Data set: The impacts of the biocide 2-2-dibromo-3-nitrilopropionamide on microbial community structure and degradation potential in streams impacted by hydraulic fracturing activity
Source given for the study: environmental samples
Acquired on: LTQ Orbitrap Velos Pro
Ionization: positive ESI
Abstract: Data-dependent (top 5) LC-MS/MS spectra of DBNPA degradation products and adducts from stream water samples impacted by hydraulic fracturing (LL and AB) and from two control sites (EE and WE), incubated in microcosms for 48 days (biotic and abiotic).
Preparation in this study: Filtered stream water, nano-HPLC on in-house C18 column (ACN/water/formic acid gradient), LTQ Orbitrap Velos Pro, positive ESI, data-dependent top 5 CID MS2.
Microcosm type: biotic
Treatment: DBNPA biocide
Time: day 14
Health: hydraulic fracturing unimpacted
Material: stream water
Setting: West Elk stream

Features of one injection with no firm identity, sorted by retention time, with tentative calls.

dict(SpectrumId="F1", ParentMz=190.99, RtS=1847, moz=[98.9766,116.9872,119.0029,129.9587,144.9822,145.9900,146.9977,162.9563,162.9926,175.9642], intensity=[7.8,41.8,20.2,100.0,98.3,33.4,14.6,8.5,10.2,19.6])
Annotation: Likely inorganic or metal-containing ion. Estimated probability 0.80.

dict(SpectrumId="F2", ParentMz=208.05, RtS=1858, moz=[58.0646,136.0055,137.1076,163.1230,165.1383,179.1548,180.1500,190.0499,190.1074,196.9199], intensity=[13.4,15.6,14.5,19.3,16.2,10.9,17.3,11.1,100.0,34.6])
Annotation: Not annotated.

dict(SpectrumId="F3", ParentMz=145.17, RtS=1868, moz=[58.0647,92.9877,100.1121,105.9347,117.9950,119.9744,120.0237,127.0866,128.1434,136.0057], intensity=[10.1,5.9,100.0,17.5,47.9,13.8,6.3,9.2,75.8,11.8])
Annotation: No confident match or formula.
